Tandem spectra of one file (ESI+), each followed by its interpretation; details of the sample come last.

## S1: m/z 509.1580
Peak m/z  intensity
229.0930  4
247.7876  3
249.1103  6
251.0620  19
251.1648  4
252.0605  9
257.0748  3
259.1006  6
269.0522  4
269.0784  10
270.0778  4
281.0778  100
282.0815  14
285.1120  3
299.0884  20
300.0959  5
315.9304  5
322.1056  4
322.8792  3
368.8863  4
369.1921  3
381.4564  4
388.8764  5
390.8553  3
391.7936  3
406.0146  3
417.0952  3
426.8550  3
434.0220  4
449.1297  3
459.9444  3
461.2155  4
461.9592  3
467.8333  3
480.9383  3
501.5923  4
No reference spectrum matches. Ranked ion formulas (unconfirmed): C24H30O10P+ 0.11. Elutes at 5.8 min.

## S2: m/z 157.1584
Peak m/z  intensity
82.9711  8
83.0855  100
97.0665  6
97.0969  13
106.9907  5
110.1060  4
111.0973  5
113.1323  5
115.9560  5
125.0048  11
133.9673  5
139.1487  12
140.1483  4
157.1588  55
C10H21O+; most likely C10H20O as [M+H]+. No structure assigned. A better scan would help confirm this. (p = 0.82). Elutes at 5.7 min.
Ranked candidates for C10H20O [M+H]+: Menthol(-), CC1CCC(C(C)C)C(O)C1, p=0.35; Carvomenthol, CC(C)C1CCC(C)C(O)C1, p=0.09; 4-methyl-4-propan-2-ylcyclohexan-1-ol, CC(C)C1(C)CCC(O)CC1, p=0.03; none of these, p=0.53
Assigned peaks: 83.0855 C6H11+ loss of C4H10O; 113.1323 C8H17+ loss of C2H4O; 139.1487 C10H19+ loss of H2O; 157.1588 C10H21O+ precursor

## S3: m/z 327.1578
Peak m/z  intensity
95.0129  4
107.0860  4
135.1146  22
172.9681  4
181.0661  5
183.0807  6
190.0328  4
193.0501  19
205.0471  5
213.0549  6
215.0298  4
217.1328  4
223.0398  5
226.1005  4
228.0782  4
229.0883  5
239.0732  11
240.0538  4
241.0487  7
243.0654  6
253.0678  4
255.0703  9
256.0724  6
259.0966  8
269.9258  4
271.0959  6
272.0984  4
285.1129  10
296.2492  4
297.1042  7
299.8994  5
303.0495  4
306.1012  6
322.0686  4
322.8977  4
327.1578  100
Ion formula C20H23O4+; adduct and structure open. A better scan would help confirm this. Elutes at 5.7 min.

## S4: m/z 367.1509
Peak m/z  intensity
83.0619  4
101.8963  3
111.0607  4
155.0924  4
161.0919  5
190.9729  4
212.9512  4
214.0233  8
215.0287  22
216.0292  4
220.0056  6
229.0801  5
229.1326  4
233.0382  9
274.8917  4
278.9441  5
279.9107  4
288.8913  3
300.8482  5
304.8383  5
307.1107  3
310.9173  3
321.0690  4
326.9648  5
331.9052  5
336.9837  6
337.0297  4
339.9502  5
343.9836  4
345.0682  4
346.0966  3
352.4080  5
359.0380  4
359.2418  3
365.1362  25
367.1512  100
Tentative composition C20H24NaO5+. Elutes at 5.7 min.

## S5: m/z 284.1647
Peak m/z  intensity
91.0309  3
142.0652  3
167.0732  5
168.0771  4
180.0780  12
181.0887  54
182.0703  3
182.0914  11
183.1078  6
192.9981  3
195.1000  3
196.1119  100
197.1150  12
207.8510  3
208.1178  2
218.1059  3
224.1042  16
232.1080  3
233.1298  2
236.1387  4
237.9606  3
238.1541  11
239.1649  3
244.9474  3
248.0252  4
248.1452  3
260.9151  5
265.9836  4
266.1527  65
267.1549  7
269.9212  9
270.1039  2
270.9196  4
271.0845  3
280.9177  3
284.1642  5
C18H22NO2+; most likely C18H21NO2 as [M+H]+. No structure assigned. A better scan would help confirm this. (p = 0.76). Elutes at 5.8 min.
Assigned peaks: 196.1119 C14H14N+ loss of C4H8O2; 266.1527 C18H20NO+ loss of H2O; 284.1642 C18H22NO2+ precursor

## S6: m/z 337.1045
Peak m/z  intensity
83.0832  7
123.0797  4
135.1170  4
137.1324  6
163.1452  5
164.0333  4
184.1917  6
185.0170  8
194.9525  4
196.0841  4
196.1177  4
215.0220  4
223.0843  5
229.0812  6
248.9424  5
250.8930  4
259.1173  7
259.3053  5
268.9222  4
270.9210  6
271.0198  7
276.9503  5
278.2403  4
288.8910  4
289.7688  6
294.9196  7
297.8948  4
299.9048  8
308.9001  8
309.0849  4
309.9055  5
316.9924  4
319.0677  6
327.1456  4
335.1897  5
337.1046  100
Tentative composition C18H18NaO5+. This ion alone may not settle the call. Elutes at 5.7 min.

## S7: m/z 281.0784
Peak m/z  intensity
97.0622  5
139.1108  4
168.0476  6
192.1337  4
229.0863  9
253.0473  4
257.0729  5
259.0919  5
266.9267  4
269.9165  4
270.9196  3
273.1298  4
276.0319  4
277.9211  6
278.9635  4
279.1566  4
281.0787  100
Tentative composition C15H14NaO4+. A better scan would help confirm this. Elutes at 5.8 min.

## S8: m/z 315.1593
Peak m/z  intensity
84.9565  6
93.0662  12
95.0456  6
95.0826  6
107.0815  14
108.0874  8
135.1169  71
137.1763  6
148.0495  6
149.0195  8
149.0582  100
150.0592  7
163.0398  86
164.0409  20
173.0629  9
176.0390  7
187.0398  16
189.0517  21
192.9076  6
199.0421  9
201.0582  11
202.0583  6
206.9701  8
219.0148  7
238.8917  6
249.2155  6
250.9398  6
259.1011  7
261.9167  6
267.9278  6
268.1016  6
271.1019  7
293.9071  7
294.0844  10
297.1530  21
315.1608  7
C19H23O4+; most likely C19H22O4 as [M+H]+. No structure assigned. (p = 0.84). Elutes at 5.8 min.
Assigned peaks: 135.1169 C10H15+ loss of C9H8O4; 149.0582 C9H9O2+ loss of C10H14O2; 163.0398 C9H7O3+ loss of C10H16O; 187.0398 C11H7O3+ loss of C8H16O; 315.1608 C19H23O4+ precursor

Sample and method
Organism or sample type: Citrus sinensis
MS platform: maXis 4G
Preparation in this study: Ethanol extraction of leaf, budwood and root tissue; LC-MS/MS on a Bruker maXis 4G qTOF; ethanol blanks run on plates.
Health: Sick
Extract: ethanol
Setting: orchard grove
Disease rating: 4.5
Material: Budwood
Genotype: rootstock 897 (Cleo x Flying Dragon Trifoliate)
Strain: Ruby Red scion
Dataset: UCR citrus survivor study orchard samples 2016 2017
